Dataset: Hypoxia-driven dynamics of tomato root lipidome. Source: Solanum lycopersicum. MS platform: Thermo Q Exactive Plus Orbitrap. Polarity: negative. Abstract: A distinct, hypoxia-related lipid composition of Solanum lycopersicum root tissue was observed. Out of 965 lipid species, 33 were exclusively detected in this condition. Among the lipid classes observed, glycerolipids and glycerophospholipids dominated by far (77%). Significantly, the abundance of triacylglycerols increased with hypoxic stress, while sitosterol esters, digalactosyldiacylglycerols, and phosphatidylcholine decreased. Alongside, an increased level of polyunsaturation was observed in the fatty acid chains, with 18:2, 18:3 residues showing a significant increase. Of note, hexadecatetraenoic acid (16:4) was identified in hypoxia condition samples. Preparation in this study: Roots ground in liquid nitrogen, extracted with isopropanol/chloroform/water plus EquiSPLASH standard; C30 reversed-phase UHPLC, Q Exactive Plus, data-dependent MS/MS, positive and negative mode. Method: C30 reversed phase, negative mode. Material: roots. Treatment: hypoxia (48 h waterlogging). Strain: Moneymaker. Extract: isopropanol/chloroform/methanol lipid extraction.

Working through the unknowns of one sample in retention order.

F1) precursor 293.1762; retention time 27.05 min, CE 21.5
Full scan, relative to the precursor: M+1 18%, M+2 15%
Tall:
236.1052 [C13H16O4-•], 221.1542 [C14H21O2- loss of C3H4O2], 112.9843
Medium:
293.1760 [C17H25O4- precursor], 260.8778, 220.1464 [C14H20O2-•]
Short:
71.0121, 68.9941, 166.8902, 258.2863
Result: C17H25O4-; most likely C17H26O4 as [M-H]-. No structure assigned. A better scan would help confirm this. Estimated probability 0.86.

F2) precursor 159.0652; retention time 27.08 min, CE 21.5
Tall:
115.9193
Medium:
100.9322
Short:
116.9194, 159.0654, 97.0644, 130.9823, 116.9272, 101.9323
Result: Reads as inorganic or metal-containing ion. Estimated probability 0.80. The spectrum may be mixed.

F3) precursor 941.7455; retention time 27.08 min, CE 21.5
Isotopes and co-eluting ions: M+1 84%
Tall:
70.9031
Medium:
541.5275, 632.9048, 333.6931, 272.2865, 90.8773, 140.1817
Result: Ion formula probably C58H101O9-. A better scan would help confirm this. Much of the strong signal is not assigned to this ion.

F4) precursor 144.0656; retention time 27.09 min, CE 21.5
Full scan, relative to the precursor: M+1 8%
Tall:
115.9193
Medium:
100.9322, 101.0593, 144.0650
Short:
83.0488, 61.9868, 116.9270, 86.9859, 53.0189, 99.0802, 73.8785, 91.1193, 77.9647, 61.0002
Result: Reads as inorganic or metal-containing ion. Estimated probability 0.80.

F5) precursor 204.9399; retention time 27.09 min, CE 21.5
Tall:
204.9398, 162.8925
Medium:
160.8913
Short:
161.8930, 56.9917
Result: Reads as inorganic or metal-containing ion. A better scan would help confirm this. Estimated probability 0.78.

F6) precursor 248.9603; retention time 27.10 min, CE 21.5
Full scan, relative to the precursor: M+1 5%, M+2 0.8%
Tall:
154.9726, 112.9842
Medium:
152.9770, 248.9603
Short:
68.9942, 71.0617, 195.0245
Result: Reads as inorganic or metal-containing ion. Estimated probability 0.80.

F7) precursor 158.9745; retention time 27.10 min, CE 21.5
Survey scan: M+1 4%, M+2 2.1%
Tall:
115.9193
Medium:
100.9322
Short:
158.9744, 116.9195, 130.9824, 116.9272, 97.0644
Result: Reads as inorganic or metal-containing ion. Estimated probability 0.80.

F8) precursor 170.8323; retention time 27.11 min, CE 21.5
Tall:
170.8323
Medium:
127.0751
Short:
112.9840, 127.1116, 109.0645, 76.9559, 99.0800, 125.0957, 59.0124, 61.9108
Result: Reads as inorganic or metal-containing ion. Estimated probability 0.80. The spectrum may be mixed.

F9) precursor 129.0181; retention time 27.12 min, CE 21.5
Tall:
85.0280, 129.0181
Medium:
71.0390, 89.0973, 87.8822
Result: Reads as inorganic or metal-containing ion. A better scan would help confirm this. Estimated probability 0.78. The spectrum may be mixed.

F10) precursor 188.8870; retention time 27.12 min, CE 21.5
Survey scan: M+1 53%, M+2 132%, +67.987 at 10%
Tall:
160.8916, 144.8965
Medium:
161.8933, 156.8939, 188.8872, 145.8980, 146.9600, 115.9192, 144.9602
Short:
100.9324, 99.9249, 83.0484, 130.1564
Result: Reads as inorganic or metal-containing ion. Estimated probability 0.80.

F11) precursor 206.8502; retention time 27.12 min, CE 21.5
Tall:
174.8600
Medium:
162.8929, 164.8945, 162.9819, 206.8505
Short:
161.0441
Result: Reads as inorganic or metal-containing ion. Estimated probability 0.80. The spectrum may be mixed.

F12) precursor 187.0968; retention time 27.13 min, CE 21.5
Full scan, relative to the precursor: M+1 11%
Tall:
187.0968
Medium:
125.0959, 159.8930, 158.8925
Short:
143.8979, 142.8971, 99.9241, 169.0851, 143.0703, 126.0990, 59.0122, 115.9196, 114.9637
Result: Reads as inorganic or metal-containing ion. A better scan would help confirm this. Estimated probability 0.78.

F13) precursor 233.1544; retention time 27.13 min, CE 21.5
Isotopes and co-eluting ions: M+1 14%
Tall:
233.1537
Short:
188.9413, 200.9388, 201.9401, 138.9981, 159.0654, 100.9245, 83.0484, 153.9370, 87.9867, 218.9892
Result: Reads as inorganic or metal-containing ion. A better scan would help confirm this. Estimated probability 0.78.

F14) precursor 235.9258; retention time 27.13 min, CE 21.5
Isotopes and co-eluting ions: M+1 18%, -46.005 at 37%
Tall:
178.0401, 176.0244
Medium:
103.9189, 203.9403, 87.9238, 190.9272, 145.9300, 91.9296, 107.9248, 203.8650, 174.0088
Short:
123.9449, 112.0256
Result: Reads as inorganic or metal-containing ion. Estimated probability 0.80.

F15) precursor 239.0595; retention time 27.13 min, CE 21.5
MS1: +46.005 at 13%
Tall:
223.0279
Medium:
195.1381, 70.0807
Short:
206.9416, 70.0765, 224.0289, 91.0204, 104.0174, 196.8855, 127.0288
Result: Candidate ion formulas, none certain: C8H15O6S-, score 0.18. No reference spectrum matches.
